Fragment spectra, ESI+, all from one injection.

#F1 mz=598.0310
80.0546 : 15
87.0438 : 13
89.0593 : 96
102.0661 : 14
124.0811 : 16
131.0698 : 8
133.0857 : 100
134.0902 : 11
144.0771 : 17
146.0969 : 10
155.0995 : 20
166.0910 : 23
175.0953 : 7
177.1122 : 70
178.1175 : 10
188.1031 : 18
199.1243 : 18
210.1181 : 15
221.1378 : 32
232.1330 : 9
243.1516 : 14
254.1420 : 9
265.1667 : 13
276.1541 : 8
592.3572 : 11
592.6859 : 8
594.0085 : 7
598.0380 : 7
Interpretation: By mass alone: 146.0969 C10H12N+, 89.0593 C4H9O2+, 87.0438 C4H7O2+. Possible markers: 89.0593 (polyethylene glycol unit). Retention 4.0 min.

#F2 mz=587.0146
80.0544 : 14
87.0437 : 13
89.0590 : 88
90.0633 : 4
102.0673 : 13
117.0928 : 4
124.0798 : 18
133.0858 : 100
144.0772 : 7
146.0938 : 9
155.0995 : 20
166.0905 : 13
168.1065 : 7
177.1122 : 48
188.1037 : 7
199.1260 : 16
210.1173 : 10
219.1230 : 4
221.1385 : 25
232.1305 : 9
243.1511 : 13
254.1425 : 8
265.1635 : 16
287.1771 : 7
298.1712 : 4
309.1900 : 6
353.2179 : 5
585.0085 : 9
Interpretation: By mass alone: 89.0590 C4H9O2+, 87.0437 C4H7O2+. Possible markers: 89.0590 (polyethylene glycol unit). Retention 4.0 min.

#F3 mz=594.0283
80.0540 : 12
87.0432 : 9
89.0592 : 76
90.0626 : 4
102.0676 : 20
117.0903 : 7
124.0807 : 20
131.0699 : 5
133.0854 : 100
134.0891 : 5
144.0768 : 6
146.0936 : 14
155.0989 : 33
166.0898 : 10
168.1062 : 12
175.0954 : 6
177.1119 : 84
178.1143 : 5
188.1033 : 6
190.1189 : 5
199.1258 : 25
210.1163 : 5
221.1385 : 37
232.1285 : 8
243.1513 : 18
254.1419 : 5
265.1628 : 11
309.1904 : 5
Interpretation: By mass alone: 89.0592 C4H9O2+, 87.0432 C4H7O2+. Possible markers: 89.0592 (polyethylene glycol unit). Retention 4.0 min.

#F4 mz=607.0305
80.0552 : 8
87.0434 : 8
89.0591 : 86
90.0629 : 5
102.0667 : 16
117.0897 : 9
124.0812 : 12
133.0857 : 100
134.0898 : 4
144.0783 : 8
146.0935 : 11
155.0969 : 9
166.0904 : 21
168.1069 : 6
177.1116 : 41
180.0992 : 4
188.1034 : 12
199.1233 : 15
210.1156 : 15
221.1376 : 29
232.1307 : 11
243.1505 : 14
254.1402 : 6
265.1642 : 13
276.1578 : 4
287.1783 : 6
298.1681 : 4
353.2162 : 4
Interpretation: By mass alone: 89.0591 C4H9O2+, 87.0434 C4H7O2+. Possible markers: 89.0591 (polyethylene glycol unit). Retention 4.0 min.

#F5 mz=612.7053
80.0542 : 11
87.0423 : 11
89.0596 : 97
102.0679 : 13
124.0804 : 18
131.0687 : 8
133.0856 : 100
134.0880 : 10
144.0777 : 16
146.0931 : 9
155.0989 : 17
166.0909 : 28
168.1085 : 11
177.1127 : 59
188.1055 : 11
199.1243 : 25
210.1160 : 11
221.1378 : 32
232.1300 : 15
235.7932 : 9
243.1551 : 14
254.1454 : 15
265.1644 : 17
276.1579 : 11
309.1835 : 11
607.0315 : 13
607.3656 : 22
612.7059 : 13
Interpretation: By mass alone: 89.0596 C4H9O2+. Possible markers: 89.0596 (polyethylene glycol unit). Retention 4.0 min.

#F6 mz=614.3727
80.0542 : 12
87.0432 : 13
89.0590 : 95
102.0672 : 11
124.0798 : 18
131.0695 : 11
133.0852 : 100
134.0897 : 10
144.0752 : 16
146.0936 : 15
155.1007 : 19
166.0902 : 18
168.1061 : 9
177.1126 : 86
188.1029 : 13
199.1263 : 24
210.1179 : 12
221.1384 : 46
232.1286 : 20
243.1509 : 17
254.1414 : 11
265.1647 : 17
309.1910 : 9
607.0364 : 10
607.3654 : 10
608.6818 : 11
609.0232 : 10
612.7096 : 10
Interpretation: By mass alone: 89.0590 C4H9O2+, 87.0432 C4H7O2+. Possible markers: 89.0590 (polyethylene glycol unit). Retention 4.1 min.

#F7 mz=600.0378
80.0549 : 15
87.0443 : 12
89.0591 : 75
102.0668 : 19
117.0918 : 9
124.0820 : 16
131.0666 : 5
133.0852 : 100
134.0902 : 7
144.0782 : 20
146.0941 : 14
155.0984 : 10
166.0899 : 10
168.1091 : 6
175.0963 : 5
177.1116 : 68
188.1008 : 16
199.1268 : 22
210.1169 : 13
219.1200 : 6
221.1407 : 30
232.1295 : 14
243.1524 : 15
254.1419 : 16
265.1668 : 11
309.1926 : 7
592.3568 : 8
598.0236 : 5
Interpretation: By mass alone: 117.0918 C6H13O2+, 89.0591 C4H9O2+, 87.0443 C4H7O2+. Possible markers: 89.0591 (polyethylene glycol unit). Retention 4.1 min.

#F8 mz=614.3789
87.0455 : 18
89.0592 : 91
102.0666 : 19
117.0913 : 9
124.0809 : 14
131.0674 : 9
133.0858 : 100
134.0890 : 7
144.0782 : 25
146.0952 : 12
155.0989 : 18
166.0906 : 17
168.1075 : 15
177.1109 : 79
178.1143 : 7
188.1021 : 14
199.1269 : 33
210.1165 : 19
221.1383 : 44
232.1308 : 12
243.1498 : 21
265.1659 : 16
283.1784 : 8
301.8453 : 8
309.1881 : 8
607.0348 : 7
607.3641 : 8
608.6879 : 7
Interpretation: By mass alone: 117.0913 C6H13O2+, 89.0592 C4H9O2+. Possible markers: 89.0592 (polyethylene glycol unit). Retention 4.1 min.

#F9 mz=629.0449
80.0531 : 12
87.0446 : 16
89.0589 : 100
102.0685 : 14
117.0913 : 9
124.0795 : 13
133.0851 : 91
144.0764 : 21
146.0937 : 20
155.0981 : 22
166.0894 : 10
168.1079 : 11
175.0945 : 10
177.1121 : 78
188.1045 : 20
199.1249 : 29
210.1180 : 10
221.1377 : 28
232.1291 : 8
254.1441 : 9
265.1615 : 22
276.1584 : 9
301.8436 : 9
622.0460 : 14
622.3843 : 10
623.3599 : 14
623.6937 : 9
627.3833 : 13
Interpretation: By mass alone: 117.0913 C6H13O2+, 89.0589 C4H9O2+, 87.0446 C4H7O2+. Possible markers: 89.0589 (polyethylene glycol unit). Retention 4.1 min.

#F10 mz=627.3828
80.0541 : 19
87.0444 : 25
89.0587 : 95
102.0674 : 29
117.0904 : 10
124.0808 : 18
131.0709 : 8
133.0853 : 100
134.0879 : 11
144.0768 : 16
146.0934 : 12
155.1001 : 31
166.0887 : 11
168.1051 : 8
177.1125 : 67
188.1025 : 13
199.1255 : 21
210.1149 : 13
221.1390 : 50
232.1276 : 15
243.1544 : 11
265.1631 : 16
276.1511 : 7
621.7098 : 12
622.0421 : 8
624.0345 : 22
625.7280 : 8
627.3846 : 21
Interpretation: By mass alone: 131.0709 C6H11O3+, 89.0587 C4H9O2+, 87.0444 C4H7O2+. Possible markers: 89.0587 (polyethylene glycol unit). Retention 4.1 min.

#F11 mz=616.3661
80.0536 : 11
87.0442 : 17 = C4H7O2+
89.0592 : 100 = C4H9O2+
102.0663 : 13 = C3H8N3O+
117.0898 : 11
124.0807 : 25
133.0858 : 87
134.0898 : 8
144.0776 : 9
146.0924 : 17 = C5H12N3O2+
155.0978 : 14
166.0887 : 17
177.1123 : 72 = C8H17O4+
188.1031 : 17 = C7H14N3O3+
199.1274 : 23
210.1150 : 9
221.1380 : 46 = C10H21O5+
232.1273 : 15 = C9H18N3O4+
243.1503 : 12
245.9378 : 9
254.1469 : 11
265.1617 : 9
276.1573 : 11 = C16H22NO3+
279.8218 : 9
287.1769 : 9
300.1890 : 8
309.1922 : 9
614.3632 : 16
Interpretation: Tentative composition C26H54N3O13+. A better scan would help confirm this. Retention 4.1 min.
Structure candidates for C26H53N3O13 [M+H]+, most likely first: 0.21 [N-]=[N+]=NCCOCCOCCOCCOCCOCCOCCOCCOCCOCCOCCOCCOCCO; 0.79 not listed

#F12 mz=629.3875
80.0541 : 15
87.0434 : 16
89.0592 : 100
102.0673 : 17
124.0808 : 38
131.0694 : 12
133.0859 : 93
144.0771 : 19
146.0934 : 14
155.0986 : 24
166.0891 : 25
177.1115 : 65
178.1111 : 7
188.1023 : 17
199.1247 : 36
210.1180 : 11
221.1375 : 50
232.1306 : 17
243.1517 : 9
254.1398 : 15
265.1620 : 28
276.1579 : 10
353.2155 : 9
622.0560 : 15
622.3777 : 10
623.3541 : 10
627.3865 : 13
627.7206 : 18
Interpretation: By mass alone: 89.0592 C4H9O2+, 87.0434 C4H7O2+. Possible markers: 89.0592 (polyethylene glycol unit). Retention 4.1 min.

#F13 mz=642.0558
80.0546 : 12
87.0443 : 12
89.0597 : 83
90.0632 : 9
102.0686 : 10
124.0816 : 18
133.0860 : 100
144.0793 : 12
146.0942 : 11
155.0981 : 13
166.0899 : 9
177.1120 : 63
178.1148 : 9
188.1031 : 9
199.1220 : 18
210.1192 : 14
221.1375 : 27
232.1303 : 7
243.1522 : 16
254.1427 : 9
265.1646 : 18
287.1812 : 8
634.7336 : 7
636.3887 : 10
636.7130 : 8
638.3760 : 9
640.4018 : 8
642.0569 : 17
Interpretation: By mass alone: 89.0597 C4H9O2+, 87.0443 C4H7O2+. Possible markers: 89.0597 (polyethylene glycol unit). Retention 4.1 min.

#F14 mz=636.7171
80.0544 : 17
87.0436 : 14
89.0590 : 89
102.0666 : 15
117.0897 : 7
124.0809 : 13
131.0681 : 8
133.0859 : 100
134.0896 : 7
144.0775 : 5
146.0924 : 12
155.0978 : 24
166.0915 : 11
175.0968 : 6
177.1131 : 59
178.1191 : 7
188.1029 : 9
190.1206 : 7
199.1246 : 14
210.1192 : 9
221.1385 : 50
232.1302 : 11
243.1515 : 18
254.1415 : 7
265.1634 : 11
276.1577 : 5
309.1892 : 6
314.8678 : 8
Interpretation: By mass alone: 89.0590 C4H9O2+, 87.0436 C4H7O2+. Possible markers: 89.0590 (polyethylene glycol unit). Retention 4.1 min.

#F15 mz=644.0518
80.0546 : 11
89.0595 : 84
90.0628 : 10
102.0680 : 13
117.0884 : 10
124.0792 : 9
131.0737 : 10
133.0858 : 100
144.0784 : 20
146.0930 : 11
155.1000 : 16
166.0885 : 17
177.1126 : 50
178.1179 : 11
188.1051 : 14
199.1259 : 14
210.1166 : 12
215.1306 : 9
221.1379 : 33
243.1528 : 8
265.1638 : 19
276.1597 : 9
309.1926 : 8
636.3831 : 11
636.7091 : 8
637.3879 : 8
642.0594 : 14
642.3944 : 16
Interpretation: By mass alone: 89.0595 C4H9O2+. Possible markers: 89.0595 (polyethylene glycol unit). Retention 4.1 min.

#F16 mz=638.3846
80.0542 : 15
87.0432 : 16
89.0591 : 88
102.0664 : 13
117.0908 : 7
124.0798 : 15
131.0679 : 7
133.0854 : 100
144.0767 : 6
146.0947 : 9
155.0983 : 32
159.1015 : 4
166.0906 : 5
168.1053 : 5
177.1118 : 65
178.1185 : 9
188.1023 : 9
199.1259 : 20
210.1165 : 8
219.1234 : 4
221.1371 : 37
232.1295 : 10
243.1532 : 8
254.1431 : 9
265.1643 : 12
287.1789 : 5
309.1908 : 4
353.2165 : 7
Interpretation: By mass alone: 89.0591 C4H9O2+, 87.0432 C4H7O2+. Possible markers: 89.0591 (polyethylene glycol unit). Retention 4.1 min.

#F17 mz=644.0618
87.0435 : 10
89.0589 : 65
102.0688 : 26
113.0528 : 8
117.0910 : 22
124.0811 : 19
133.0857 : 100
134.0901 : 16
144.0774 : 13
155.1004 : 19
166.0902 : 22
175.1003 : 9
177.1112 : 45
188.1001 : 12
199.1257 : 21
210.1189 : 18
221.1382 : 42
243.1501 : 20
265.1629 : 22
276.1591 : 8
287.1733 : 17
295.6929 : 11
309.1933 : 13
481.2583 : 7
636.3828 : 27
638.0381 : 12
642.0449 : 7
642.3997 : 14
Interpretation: By mass alone: 117.0910 C6H13O2+, 89.0589 C4H9O2+, 87.0435 C4H7O2+. Possible markers: 89.0589 (polyethylene glycol unit). Retention 4.1 min.

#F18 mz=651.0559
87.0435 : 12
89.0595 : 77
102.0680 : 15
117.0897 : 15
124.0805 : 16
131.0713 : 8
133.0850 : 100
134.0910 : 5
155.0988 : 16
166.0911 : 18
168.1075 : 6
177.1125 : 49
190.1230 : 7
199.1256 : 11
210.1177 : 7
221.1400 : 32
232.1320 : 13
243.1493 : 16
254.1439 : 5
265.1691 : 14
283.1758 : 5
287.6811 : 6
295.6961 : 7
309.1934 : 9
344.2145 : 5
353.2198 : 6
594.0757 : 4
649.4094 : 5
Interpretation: By mass alone: 89.0595 C4H9O2+, 87.0435 C4H7O2+. Possible markers: 89.0595 (polyethylene glycol unit). Retention 4.1 min.

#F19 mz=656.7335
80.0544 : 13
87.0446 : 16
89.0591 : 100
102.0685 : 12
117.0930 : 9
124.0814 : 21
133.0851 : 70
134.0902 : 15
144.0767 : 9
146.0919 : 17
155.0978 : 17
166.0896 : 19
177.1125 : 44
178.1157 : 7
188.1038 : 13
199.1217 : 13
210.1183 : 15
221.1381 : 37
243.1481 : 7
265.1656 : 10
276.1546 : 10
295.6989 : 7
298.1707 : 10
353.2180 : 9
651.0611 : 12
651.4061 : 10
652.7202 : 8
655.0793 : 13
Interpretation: By mass alone: 89.0591 C4H9O2+, 87.0446 C4H7O2+. Possible markers: 89.0591 (polyethylene glycol unit). Retention 4.1 min.

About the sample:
Species: Homo sapiens
Mass spectrometer: maXis impact HD
Preparation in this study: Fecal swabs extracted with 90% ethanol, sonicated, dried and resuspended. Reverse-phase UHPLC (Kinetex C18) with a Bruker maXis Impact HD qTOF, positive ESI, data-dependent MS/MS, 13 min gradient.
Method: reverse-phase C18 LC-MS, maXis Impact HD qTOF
Extract: 90% ethanol-water
Material: stool (fecal swab)
Title: American Gut Phase 1 - Metabolomics
Keywords: human, stool, fecal, metabolome
